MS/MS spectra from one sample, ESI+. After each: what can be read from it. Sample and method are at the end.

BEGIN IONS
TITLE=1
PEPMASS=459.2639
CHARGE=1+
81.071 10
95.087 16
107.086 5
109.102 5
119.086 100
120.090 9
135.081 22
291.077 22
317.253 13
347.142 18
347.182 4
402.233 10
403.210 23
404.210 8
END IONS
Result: Low-mass fragments fit 135.081 C9H11O+, 119.086 C9H11+. Formula: undetermined. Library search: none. Retention 5.8 min.

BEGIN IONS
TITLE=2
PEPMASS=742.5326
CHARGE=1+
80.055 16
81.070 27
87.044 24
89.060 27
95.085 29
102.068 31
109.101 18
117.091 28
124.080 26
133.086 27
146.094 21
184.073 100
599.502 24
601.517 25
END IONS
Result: Low-mass fragments fit 133.086 C6H13O3+, 117.091 C6H13O2+, 109.101 C8H13+, 95.085 C7H11+, 89.060 C4H9O2+, 87.044 C4H7O2+, 81.070 C6H9+. Formula: undetermined. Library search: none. Retention 5.8 min.

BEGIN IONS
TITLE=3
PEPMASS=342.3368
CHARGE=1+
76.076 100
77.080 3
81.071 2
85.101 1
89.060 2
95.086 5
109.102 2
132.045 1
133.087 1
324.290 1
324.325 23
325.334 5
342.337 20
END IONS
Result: [M+H]+ of C21H43NO2; a weak lead is N-(2-hydroxypropyl)octadecanamide, CCCCCCCCCCCCCCCCCC(=O)NCC(C)O or something close to it. Class: Fatty Acyls. Retention 5.8 min.
Structure candidates for C21H43NO2 [M+H]+, most likely first: 0.58 N-(2-hydroxypropyl)octadecanamide, CCCCCCCCCCCCCCCCCC(=O)NCC(C)O; 0.42 none of these
Peak formulas, by exact mass: 76.076: C3H10NO+; 95.086: C7H11+; 324.325: C21H42NO+ (H2O lost); 342.337: C21H44NO2+ precursor

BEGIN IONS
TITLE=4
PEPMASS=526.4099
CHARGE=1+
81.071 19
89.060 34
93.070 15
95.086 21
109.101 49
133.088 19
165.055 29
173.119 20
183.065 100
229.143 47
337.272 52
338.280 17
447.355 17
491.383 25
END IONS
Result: Best ion formula, uncertain: C30H56NO6+. Class: Glycerolipids. Retention 5.8 min.
Peak formulas, by exact mass: 81.071: C6H9+; 93.070: C7H9+; 95.086: C7H11+; 109.101: C8H13+; 165.055: C9H9O3+; 173.119: C12H15N+•; 183.065: C9H11O4+; 229.143: C12H21O4+; 337.272: C21H37O3+ (C9H19NO3 lost)

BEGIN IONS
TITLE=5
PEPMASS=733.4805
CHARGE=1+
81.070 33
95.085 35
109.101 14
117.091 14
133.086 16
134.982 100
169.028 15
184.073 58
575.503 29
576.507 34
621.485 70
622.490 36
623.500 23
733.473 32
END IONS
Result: Low-mass fragments fit 133.086 C6H13O3+, 117.091 C6H13O2+, 109.101 C8H13+, 95.085 C7H11+, 81.070 C6H9+. Formula: undetermined. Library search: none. Retention 5.9 min.

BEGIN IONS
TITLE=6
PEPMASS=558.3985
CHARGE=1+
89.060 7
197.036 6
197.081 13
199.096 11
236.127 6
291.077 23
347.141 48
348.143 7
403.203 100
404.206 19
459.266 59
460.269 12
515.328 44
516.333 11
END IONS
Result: Best ion formula, uncertain: C30H56NO8+. A better scan would help confirm this. Some main peaks are unassigned, so the spectrum may be mixed. Retention 5.9 min.

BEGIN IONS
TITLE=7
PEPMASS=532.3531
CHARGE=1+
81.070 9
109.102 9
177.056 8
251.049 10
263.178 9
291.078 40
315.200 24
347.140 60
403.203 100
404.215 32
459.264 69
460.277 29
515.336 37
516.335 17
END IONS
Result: Low-mass fragments fit 81.070 C6H9+. Formula: undetermined. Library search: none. Retention 5.9 min.

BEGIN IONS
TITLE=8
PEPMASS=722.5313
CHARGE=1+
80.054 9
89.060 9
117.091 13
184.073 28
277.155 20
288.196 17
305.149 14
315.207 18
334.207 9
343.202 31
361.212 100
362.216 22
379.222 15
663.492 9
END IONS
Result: Low-mass fragments fit 117.091 C6H13O2+, 89.060 C4H9O2+. Formula candidates: C40H72N3O8+ (score 0.27, explains 78%). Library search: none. Retention 5.9 min.

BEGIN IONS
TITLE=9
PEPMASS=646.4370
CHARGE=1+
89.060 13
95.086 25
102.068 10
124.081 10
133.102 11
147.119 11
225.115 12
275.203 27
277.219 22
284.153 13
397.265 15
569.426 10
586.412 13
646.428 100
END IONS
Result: Low-mass fragments fit 89.060 C4H9O2+. Formula: undetermined. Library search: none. Retention 5.9 min.

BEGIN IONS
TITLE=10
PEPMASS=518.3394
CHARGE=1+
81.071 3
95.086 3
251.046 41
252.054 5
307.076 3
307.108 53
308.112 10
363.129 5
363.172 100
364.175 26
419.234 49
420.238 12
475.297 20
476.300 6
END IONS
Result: Best ion formula, uncertain: C30H49NO4P+. Retention 5.9 min.
Peak formulas, by exact mass: 251.046: C12H12O4P+; 307.108: C16H20O4P+; 363.172: C20H28O4P+ (C10H21N lost); 419.234: C24H36O4P+ (C6H13N lost); 475.297: C28H44O4P+ (C2H5N lost)

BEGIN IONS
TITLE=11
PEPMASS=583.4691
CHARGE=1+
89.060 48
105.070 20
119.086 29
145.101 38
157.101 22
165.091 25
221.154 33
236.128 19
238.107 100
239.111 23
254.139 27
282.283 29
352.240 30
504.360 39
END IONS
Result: Low-mass fragments fit 165.091 C10H13O2+, 157.101 C12H13+, 145.101 C11H13+, 119.086 C9H11+, 105.070 C8H9+, 89.060 C4H9O2+. Formula: undetermined. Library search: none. Retention 5.9 min.

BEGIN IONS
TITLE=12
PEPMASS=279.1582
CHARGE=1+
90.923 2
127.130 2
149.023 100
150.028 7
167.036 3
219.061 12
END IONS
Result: C16H23O4+; most likely C16H22O4 as [M+H]+. No structure assigned. Class: Benzene and substituted derivatives. Retention 6.0 min.
Structure candidates for C16H22O4 [M+H]+, most likely first: 0.30 Dibutyl phthalate, CCCCOC(=O)c1ccccc1C(=O)OCCCC; 0.06 Diisobutyl phthalate, CC(C)COC(=O)c1ccccc1C(=O)OCC(C)C; 0.04 di-sec-butyl phthalate, CCC(C)OC(=O)c1ccccc1C(=O)OC(C)CC; 0.60 none of these
Peak formulas, by exact mass: 149.023: C8H5O3+ (C8H18O lost)

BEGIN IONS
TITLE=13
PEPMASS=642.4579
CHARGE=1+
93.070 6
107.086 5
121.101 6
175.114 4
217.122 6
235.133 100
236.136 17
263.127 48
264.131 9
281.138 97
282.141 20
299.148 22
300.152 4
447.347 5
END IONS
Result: Best ion formula, uncertain: C35H64NO9+. Another ion of the same compound would help confirm this. Retention 6.0 min.
Peak formulas, by exact mass: 93.070: C7H9+; 107.086: C8H11+; 121.101: C9H13+; 217.122: C14H17O2+; 235.133: C14H19O3+; 263.127: C15H19O4+; 281.138: C15H21O5+; 299.148: C15H23O6+; 447.347: C28H47O4+ (C7H17NO5 lost)

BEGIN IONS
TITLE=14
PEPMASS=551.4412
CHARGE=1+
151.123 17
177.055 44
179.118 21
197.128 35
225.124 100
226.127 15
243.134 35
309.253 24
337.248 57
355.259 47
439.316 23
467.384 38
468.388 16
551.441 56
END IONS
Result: Best ion formula, uncertain: C32H59N2O5+. A better scan would help confirm this. Retention 6.0 min.
Peak formulas, by exact mass: 151.123: C9H15N2+; 177.055: C10H9O3+; 179.118: C10H15N2O+; 197.128: C10H17N2O2+; 225.124: C11H17N2O3+; 243.134: C11H19N2O4+; 309.253: C18H33N2O2+; 337.248: C19H33N2O3+; 355.259: C19H35N2O4+ (C13H24O lost); 439.316: C24H43N2O5+ (C8H16 lost); 467.384: C27H51N2O4+ (C5H8O lost); 551.441: C32H59N2O5+ precursor

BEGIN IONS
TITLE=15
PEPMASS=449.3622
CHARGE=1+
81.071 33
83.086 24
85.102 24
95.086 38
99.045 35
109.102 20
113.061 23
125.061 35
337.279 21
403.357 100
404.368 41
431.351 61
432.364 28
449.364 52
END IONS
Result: Precursor loses H2O to 431.351, CH2O2 to 403.357. Formula: undetermined. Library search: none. Retention 6.0 min.

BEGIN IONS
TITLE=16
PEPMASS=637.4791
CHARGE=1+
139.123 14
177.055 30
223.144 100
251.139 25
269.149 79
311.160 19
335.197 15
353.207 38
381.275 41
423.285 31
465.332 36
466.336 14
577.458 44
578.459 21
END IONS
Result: Precursor loses C2H4O2 to 577.458. Formula candidates: C36H65N2O7+ (score 0.52, explains 81%). Assuming C36H65N2O7+: main product ions: 577.458 C34H61N2O5+, 465.332 C26H45N2O5+, 423.285 C23H39N2O5+, 381.275 C21H37N2O4+, 353.207 C18H29N2O5+, 335.197 C18H27N2O4+, 311.160 C15H23N2O5+, 269.149 C13H21N2O4+, 251.139 C13H19N2O3+, 223.144 C12H19N2O2+, 177.055 C10H9O3+, 139.123 C8H15N2+. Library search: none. Retention 6.1 min.

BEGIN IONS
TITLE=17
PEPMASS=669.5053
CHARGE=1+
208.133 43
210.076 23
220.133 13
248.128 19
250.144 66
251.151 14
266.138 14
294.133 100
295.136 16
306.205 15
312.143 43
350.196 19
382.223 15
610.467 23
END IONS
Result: Best ion formula, uncertain: C37H69N2O8+. Another ion of the same compound would help confirm this. Retention 6.1 min.
Peak formulas, by exact mass: 208.133: C12H18NO2+; 210.076: C10H12NO4+; 220.133: C13H18NO2+; 248.128: C14H18NO3+; 250.144: C14H20NO3+; 251.151: C14H21NO3+•; 266.138: C14H20NO4+; 294.133: C15H20NO5+; 306.205: C18H28NO3+; 312.143: C15H22NO6+; 350.196: C19H28NO5+; 382.223: C20H32NO6+; 610.467: C35H64NO7+ (C2H5NO lost)

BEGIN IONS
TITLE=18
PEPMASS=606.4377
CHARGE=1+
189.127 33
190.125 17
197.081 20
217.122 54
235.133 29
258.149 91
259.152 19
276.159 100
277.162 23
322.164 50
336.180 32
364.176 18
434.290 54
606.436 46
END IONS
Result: Formula candidates: C35H60NO7+ (score 0.38, explains 77%). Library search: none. Retention 6.1 min.

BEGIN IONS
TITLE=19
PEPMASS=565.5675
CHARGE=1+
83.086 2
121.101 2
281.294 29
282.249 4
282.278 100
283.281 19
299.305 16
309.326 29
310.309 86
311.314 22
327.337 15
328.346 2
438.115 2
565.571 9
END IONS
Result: [M+H]+ of C36H72N2O2; probably N-[2-(hexadecanoylamino)ethyl]octadecanamide, CCCCCCCCCCCCCCCCCC(=O)NCCNC(=O)CCCCCCCCCCCCCCC or a near isomer. Class: Fatty Acyls. Retention 6.2 min.
Structure candidates for C36H72N2O2 [M+H]+, most likely first: 0.73 N-[2-(hexadecanoylamino)ethyl]octadecanamide, CCCCCCCCCCCCCCCCCC(=O)NCCNC(=O)CCCCCCCCCCCCCCC; 0.27 none of these
Peak formulas, by exact mass: 281.294: C18H37N2+; 282.278: C18H36NO+; 299.305: C18H39N2O+; 309.326: C20H41N2+; 327.337: C20H43N2O+; 565.571: C36H73N2O2+ precursor

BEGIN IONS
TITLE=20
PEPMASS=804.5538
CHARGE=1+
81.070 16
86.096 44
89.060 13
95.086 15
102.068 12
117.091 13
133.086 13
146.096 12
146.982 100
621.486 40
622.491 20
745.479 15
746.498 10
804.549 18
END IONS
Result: Best ion formula, uncertain: C44H80NNaO8P+. A better scan would help confirm this. Retention 6.3 min.
Peak formulas, by exact mass: 81.070: C6H9+; 86.096: C5H12N+; 95.086: C7H11+; 117.091: C6H13O2+; 146.096: C10H12N+; 146.982: C2H5NaO4P+; 745.479: C41H71NaO8P+ (C3H9N lost); 804.549: C44H80NNaO8P+ precursor

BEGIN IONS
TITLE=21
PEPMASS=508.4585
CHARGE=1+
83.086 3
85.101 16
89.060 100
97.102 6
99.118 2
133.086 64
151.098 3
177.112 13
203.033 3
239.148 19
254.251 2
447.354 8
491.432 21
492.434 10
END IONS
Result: [M+NH4]+ of C28H58O6; a weak lead is 2-[2-[2-[2-(2-octadecoxyethoxy)ethoxy]ethoxy]ethoxy]ethanol, CCCCCCCCCCCCCCCCCCOCCOCCOCCOCCOCCO or something close to it. Class: Organooxygen compounds. Retention 6.3 min.
Structure candidates for C28H58O6 [M+NH4]+, most likely first: 0.59 2-[2-[2-[2-(2-octadecoxyethoxy)ethoxy]ethoxy]ethoxy]ethanol, CCCCCCCCCCCCCCCCCCOCCOCCOCCOCCOCCO; 0.41 none of these
Peak formulas, by exact mass: 85.101: C6H13+; 97.102: C7H13+; 239.148: C10H23O6+; 491.432: C28H59O6+ (NH3 lost)

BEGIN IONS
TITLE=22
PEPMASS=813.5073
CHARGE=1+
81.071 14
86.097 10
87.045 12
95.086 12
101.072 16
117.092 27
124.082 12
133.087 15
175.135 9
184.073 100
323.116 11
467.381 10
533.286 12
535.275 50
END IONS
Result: Low-mass fragments fit 95.086 C7H11+, 86.097 C5H12N+, 81.071 C6H9+. Formula: undetermined. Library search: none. Retention 6.3 min.

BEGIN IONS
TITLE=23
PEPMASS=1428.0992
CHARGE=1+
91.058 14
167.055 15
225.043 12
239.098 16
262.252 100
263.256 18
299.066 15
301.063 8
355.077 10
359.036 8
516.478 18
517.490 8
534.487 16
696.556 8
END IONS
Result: Tentatively the lipid HexCer 34:2;O3 (C40H75NO9, [2M+H]+). Another ion of the same compound would help confirm this. Retention 6.4 min.
Peak formulas, by exact mass: 167.055: C5H11O6+; 225.043: C13H7NO3+•; 262.252: C18H32N+; 299.066: C15H11N2O5+; 359.036: C12H11N2O11+; 516.478: C34H62NO2+

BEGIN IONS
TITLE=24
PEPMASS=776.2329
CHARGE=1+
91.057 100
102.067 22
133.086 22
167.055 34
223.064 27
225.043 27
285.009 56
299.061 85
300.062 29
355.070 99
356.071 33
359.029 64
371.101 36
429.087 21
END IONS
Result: Likely siloxane background ion. Retention 6.4 min.

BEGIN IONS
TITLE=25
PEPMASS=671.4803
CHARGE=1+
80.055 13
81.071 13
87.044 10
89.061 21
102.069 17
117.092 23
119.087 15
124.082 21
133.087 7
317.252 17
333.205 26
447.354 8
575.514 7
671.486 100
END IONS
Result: Low-mass fragments fit 87.044 C4H7O2+. Formula: undetermined. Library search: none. Retention 6.4 min.

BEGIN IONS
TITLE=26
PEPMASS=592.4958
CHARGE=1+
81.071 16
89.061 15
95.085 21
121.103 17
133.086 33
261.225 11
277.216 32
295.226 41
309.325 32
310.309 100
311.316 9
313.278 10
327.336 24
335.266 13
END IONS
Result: Best ion formula, uncertain: C36H66NO5+. A better scan would help confirm this. Retention 6.5 min.
Peak formulas, by exact mass: 81.071: C6H9+; 95.085: C7H11+; 277.216: C18H29O2+; 295.226: C18H31O3+; 310.309: C20H40NO+

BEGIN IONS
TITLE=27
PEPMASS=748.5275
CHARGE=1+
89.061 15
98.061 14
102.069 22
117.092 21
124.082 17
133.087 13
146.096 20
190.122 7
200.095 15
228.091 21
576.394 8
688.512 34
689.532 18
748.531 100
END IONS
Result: Formula: undetermined. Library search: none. Retention 6.5 min.

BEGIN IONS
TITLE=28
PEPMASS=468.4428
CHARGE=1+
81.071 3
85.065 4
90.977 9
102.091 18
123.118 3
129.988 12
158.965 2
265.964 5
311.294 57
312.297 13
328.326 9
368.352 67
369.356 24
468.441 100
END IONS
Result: [M+H]+ of C29H57NO3; a weak lead is CCCCCCCCCCCCCCCCCC(=O)OCCN1C(C)(C)CC(O)CC1(C)C or something close to it. Class: Fatty Acyls. Retention 6.5 min.
Structure candidates for C29H57NO3 [M+H]+, most likely first: 0.61 CCCCCCCCCCCCCCCCCC(=O)OCCN1C(C)(C)CC(O)CC1(C)C; 0.39 none of these
Peak formulas, by exact mass: 85.065: C5H9O+; 102.091: C5H12NO+; 123.118: C9H15+; 311.294: C20H39O2+ (C9H19NO lost); 368.352: C23H46NO2+ (C6H12O lost); 468.441: C29H58NO3+ precursor

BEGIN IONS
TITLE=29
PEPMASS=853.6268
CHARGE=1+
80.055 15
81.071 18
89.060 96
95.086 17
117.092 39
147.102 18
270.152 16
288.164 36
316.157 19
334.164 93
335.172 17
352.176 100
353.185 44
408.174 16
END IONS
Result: Low-mass fragments fit 95.086 C7H11+, 89.060 C4H9O2+. Formula: undetermined. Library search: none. Retention 6.6 min.

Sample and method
Source: Zea mays with Bacillus subtilis
Instrument: Q-Exactive
Preparation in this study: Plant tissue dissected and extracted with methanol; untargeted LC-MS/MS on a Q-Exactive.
Extract: methanol
Treatment: Bacillus subtilis inoculation
Material: corn plant tissue
Project: Corn-Bacillus Interaction V
